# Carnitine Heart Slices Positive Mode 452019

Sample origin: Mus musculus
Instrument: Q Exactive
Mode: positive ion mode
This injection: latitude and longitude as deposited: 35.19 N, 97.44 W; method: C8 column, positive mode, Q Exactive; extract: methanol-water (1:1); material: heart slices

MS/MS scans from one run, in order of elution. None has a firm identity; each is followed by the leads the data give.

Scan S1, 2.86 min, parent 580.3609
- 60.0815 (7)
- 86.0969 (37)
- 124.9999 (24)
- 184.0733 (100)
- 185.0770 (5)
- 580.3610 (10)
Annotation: C28H55NO9P+; most likely C28H54NO9P as [M+H]+. No structure assigned. Likely class: Glycerophospholipids. Confidence 0.80.
Peak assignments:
  60.0815 C3H10N+
  86.0969 C5H12N+
  124.9999 C2H6O4P+
  184.0733 C5H15NO4P+
  580.3610 C28H55NO9P+ precursor

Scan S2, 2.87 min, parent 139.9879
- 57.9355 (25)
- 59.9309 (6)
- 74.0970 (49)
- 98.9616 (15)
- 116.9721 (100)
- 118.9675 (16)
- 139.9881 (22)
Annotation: Reads as inorganic or metal-containing ion. Confidence 0.80.

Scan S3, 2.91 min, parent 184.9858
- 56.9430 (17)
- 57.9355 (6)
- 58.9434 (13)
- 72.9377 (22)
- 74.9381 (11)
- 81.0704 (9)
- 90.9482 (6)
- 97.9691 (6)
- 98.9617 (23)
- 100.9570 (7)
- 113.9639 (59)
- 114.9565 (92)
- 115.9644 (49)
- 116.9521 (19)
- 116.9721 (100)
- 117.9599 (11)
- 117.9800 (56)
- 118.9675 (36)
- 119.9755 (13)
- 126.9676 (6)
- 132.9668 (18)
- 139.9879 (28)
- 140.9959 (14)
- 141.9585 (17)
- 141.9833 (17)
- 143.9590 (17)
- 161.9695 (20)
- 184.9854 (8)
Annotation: Reads as inorganic or metal-containing ion. Confidence 0.80.

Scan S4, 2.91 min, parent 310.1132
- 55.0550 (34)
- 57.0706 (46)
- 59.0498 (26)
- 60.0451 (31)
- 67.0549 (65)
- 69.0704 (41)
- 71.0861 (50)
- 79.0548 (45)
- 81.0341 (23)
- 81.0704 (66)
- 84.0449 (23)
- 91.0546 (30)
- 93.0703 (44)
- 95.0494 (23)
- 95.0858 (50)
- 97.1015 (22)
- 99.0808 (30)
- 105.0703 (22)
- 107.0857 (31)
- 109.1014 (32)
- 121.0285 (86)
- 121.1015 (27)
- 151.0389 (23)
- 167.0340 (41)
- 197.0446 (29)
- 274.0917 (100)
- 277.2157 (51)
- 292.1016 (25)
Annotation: Tentatively N-acetylneuraminate, CC(=O)NC1C(O)CC(O)(C(=O)O)OC1C(O)C(O)CO (C11H19NO9, [M+H]+). Confidence 0.51.
Candidates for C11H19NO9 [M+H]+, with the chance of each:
  51% N-acetylneuraminate, CC(=O)NC1C(O)CC(O)(C(=O)O)OC1C(O)C(O)CO
  11% Aceneuramic acid, CC(=O)NC(C(O)CC(=O)C(=O)O)C(O)C(O)C(O)CO
  9% CC(=O)NC(C(O)C(O)CO)C1OC(O)(C(=O)O)CC1O
  4% CC(=O)NC1C(C(=O)O)OC(C(O)C(O)CO)C(O)C1O
  3% CC(=O)NC1C(O)CC(O)(C(=O)O)OC(C(O)CO)C1O
  22% none of these
Peak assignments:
  55.0550 C4H7+
  57.0706 C4H9+
  59.0498 C3H7O+
  60.0451 C2H6NO+
  67.0549 C5H7+
  69.0704 C5H9+
  71.0861 C5H11+
  79.0548 C6H7+
  81.0341 C5H5O+
  81.0704 C6H9+
  84.0449 C4H6NO+
  91.0546 C7H7+
  93.0703 C7H9+
  95.0494 C6H7O+
  95.0858 C7H11+
  97.1015 C7H13+
  99.0808 C6H11O+
  105.0703 C8H9+
  107.0857 C8H11+
  109.1014 C8H13+
  121.0285 C7H5O2+
  121.1015 C9H13+
  151.0389 C8H7O3+
  167.0340 C8H7O4+
  197.0446 C9H9O5+
  274.0917 C11H16NO7+

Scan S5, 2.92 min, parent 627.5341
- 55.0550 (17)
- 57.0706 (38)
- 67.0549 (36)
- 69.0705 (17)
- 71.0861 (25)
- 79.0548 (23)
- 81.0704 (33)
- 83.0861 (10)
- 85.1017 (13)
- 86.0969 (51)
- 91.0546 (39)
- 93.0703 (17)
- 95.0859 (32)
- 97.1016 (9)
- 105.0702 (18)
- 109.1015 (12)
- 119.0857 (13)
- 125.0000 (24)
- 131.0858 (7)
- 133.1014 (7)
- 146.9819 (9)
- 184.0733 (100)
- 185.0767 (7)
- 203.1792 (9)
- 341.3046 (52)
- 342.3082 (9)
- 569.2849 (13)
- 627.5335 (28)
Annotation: Fragments with one fitting formula: 133.1014 C10H13+, 131.0858 C10H11+, 119.0857 C9H11+, 109.1015 C8H13+, 105.0702 C8H9+, 97.1016 C7H13+, 95.0859 C7H11+, 93.0703 C7H9+, 91.0546 C7H7+, 86.0969 C5H12N+, 85.1017 C6H13+, 83.0861 C6H11+, 81.0704 C6H9+, 79.0548 C6H7+, 71.0861 C5H11+, 69.0705 C5H9+, 67.0549 C5H7+, 57.0706 C4H9+, 55.0550 C4H7+. Possible markers: 91.0546 (benzyl or tropylium).

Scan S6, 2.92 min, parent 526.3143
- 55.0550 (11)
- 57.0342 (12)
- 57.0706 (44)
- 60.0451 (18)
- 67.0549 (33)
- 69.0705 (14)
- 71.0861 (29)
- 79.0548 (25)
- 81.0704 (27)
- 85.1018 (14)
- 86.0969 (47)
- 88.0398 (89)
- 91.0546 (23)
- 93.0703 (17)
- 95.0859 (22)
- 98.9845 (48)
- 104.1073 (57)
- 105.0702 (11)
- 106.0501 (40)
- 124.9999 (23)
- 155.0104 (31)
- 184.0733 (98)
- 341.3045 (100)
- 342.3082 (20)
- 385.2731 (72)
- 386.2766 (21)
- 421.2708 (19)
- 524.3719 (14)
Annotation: A weak lead: LPS 18:0, C24H48NO9P, [M+H]+. Confidence 0.65.
Peak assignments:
  55.0550 C4H7+
  57.0342 C3H5O+
  57.0706 C4H9+
  60.0451 C2H6NO+
  67.0549 C5H7+
  69.0705 C5H9+
  71.0861 C5H11+
  79.0548 C6H7+
  81.0704 C6H9+
  85.1018 C6H13+
  86.0969 C5H12N+
  88.0398 C3H6NO2+
  91.0546 C7H7+
  93.0703 C7H9+
  95.0859 C7H11+
  98.9845 H4O4P+
  104.1073 C5H14NO+
  105.0702 C8H9+
  106.0501 C3H8NO3+
  124.9999 C2H6O4P+
  155.0104 C3H8O5P+
  184.0733 C5H15NO4P+
  341.3045 C21H41O3+
  385.2731 C18H42O6P+
  421.2708 C21H42O6P+

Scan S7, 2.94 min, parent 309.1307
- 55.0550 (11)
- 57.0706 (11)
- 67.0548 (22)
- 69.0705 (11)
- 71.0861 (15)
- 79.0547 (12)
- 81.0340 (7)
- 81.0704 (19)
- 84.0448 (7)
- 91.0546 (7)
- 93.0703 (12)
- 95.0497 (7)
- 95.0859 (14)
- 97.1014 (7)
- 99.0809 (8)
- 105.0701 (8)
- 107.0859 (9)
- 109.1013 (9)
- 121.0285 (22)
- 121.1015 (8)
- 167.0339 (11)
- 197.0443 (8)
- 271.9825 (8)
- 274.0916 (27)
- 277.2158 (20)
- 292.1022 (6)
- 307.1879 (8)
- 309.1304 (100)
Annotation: Best ion formula, uncertain: C11H21N2O8+. This spectrum alone may not be enough to confirm it. Confidence 0.74.
Candidates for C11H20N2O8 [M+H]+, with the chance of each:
  30% NC(=O)CCC(NCC(=O)C(O)C(O)C(O)CO)C(=O)O
  70% none of these
Peak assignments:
  55.0550 C4H7+
  57.0706 C4H9+
  67.0548 C5H7+
  69.0705 C5H9+
  71.0861 C5H11+
  79.0547 C6H7+
  81.0340 C5H5O+
  81.0704 C6H9+
  84.0448 C4H6NO+
  91.0546 C7H7+
  93.0703 C7H9+
  95.0497 C6H7O+
  95.0859 C7H11+
  97.1014 C7H13+
  99.0809 C6H11O+
  105.0701 C8H9+
  107.0859 C8H11+
  109.1013 C8H13+
  121.0285 C7H5O2+
  121.1015 C9H13+
  167.0339 C8H7O4+
  197.0443 C9H9O5+
  274.0916 C11H16NO7+
  292.1022 C11H18NO8+
  309.1304 C11H21N2O8+ precursor

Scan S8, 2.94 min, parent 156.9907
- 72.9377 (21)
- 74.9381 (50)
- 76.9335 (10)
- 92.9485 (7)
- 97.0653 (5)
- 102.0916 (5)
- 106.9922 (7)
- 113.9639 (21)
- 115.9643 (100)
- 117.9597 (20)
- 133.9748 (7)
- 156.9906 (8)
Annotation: Reads as inorganic or metal-containing ion. This scan alone may not settle the call. Confidence 0.78.

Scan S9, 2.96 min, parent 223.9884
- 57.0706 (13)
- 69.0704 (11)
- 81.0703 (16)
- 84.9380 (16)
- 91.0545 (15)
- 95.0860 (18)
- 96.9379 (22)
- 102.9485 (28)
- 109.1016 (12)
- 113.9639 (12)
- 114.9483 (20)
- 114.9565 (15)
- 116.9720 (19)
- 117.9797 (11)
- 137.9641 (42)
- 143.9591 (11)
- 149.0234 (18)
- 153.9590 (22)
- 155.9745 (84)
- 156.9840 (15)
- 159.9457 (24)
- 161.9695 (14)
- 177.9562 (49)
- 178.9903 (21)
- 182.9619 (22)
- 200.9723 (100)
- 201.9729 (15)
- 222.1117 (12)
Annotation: Reads as inorganic or metal-containing ion. Confidence 0.65.

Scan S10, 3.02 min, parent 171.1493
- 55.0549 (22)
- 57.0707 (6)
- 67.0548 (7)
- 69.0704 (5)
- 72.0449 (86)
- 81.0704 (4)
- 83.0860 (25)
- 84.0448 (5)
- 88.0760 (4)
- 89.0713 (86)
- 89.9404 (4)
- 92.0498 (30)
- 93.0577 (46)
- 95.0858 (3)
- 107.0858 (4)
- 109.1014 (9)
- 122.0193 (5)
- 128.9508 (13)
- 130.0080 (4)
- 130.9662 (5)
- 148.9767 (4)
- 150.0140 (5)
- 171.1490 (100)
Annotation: C9H19N2O+; most likely C9H18N2O as [M+H]+. No structure assigned. Confidence 0.87.
Candidates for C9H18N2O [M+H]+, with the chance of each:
  35% 3-Cyclohexyl-1,1-dimethylurea, CN(C)C(=O)NC1CCCCC1
  65% none of these
Peak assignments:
  55.0549 C4H7+
  57.0707 C4H9+
  67.0548 C5H7+
  69.0704 C5H9+
  72.0449 C3H6NO+
  81.0704 C6H9+
  83.0860 C6H11+
  84.0448 C4H6NO+
  88.0760 C4H10NO+
  89.0713 C3H9N2O+
  92.0498 C6H6N+
  93.0577 C6H7N+•
  95.0858 C7H11+
  107.0858 C8H11+
  109.1014 C8H13+
  171.1490 C9H19N2O+ precursor

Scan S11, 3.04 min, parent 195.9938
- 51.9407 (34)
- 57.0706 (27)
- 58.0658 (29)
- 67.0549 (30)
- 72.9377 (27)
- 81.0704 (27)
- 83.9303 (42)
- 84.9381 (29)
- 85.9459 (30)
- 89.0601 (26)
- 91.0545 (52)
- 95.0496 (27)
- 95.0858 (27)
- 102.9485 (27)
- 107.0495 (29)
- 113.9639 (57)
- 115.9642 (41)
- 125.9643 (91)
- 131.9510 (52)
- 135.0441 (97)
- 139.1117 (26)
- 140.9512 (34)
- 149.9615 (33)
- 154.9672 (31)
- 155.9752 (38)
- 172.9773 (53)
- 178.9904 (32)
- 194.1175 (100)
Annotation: Reads as inorganic or metal-containing ion. Confidence 0.80.

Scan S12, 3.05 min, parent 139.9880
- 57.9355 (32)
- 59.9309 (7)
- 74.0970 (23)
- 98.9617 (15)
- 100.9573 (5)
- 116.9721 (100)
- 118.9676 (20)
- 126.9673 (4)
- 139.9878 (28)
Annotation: Reads as inorganic or metal-containing ion. Confidence 0.80.

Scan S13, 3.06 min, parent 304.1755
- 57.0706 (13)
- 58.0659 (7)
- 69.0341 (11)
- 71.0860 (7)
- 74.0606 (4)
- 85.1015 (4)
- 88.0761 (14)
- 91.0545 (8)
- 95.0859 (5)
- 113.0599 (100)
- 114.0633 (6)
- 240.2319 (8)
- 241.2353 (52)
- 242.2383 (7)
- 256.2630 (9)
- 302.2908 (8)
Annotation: Tentatively C=C(C)C(=O)OCCOCCOCCOC(=O)C(=C)C (C14H22O6, [M+NH4]+). This scan alone may not settle the call. Confidence 0.61.
Candidates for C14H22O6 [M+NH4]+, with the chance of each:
  61% C=C(C)C(=O)OCCOCCOCCOC(=O)C(=C)C
  39% none of these
Peak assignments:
  57.0706 C4H9+
  69.0341 C4H5O+
  71.0860 C5H11+
  85.1015 C6H13+
  91.0545 C7H7+
  95.0859 C7H11+
  113.0599 C6H9O2+

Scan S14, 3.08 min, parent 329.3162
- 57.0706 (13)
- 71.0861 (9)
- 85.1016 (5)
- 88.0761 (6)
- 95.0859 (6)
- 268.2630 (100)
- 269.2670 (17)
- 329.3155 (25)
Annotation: Tentatively N,N-dimethyl-3-(tetradecanoylamino)propan-1-amine oxide, CCCCCCCCCCCCCC(=O)NCCC[N+](C)(C)[O-] or a related isomer (C19H40N2O2, [M+H]+). Likely class: Fatty Acyls. Confidence 0.70.
Candidates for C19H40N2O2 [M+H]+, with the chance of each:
  70% N,N-dimethyl-3-(tetradecanoylamino)propan-1-amine oxide, CCCCCCCCCCCCCC(=O)NCCC[N+](C)(C)[O-]
  30% none of these
Peak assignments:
  57.0706 C4H9+
  71.0861 C5H11+
  85.1016 C6H13+
  88.0761 C4H10NO+
  95.0859 C7H11+
  268.2630 C17H34NO+
  329.3155 C19H41N2O2+ precursor

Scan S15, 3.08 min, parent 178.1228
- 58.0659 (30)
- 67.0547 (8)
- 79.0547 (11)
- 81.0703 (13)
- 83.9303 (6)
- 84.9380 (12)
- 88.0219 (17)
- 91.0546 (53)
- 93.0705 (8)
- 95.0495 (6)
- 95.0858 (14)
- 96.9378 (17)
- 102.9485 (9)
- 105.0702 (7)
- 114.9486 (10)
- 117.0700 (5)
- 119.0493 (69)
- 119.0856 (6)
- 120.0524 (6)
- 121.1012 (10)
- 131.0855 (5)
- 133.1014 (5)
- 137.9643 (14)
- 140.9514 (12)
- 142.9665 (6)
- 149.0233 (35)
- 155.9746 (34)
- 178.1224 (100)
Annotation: C11H16NO+; most likely C11H15NO as [M+H]+. No structure assigned. Confidence 0.83.
Peak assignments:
  58.0659 C3H8N+
  67.0547 C5H7+
  79.0547 C6H7+
  81.0703 C6H9+
  91.0546 C7H7+
  93.0705 C7H9+
  95.0495 C6H7O+
  95.0858 C7H11+
  105.0702 C8H9+
  117.0700 C9H9+
  119.0493 C8H7O+
  119.0856 C9H11+
  121.1012 C9H13+
  131.0855 C10H11+
  133.1014 C10H13+
  178.1224 C11H16NO+ precursor

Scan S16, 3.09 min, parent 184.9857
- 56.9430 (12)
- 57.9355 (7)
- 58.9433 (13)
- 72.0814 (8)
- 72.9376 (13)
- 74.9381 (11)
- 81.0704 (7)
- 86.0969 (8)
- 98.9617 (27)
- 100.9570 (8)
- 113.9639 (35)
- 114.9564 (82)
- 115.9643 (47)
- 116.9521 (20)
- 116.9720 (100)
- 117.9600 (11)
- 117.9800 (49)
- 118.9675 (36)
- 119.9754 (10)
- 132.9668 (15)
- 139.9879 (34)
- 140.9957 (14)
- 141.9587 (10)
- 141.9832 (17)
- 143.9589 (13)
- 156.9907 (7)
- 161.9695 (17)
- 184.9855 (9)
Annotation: Reads as inorganic or metal-containing ion. Confidence 0.80.

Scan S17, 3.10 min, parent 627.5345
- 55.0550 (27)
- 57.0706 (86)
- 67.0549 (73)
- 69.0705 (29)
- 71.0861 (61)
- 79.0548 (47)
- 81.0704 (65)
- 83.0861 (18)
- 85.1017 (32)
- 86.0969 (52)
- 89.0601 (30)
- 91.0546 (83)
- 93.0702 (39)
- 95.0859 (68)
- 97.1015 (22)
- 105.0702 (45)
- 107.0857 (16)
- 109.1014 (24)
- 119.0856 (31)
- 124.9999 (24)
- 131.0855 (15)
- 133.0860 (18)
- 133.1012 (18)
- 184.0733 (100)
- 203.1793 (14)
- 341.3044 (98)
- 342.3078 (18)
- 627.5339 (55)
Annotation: Fragments with one fitting formula: 133.1012 C10H13+, 131.0855 C10H11+, 119.0856 C9H11+, 109.1014 C8H13+, 107.0857 C8H11+, 105.0702 C8H9+, 97.1015 C7H13+, 95.0859 C7H11+, 93.0702 C7H9+, 91.0546 C7H7+, 89.0601 C4H9O2+, 86.0969 C5H12N+, 85.1017 C6H13+, 83.0861 C6H11+, 81.0704 C6H9+, 79.0548 C6H7+, 71.0861 C5H11+, 69.0705 C5H9+, 67.0549 C5H7+, 57.0706 C4H9+, 55.0550 C4H7+. Possible markers: 91.0546 (benzyl or tropylium), 89.0601 (polyethylene glycol unit).

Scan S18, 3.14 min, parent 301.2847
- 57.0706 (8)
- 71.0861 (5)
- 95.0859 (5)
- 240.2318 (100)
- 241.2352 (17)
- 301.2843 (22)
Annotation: Likely lauramidopropyl dimethylamine oxide, CCCCCCCCCCCC(=O)NCCC[N+](C)(C)[O-] or a close isomer (C17H36N2O2, [M+H]+). Likely class: Fatty Acyls. Confidence 0.77.
Candidates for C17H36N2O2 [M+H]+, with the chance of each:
  77% lauramidopropyl dimethylamine oxide, CCCCCCCCCCCC(=O)NCCC[N+](C)(C)[O-]
  23% none of these
Peak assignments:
  57.0706 C4H9+
  71.0861 C5H11+
  95.0859 C7H11+
  240.2318 C15H30NO+
  301.2843 C17H37N2O2+ precursor

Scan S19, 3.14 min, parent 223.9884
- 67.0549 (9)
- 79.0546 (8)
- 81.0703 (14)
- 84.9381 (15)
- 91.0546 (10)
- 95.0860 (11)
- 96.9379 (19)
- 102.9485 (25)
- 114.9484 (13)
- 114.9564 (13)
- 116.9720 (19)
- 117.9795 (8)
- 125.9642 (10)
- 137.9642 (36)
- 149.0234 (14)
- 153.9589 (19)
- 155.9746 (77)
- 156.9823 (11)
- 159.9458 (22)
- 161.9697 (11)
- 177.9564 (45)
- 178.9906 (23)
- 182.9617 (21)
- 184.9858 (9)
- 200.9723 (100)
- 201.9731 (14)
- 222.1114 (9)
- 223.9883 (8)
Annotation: Reads as inorganic or metal-containing ion. Confidence 0.65.
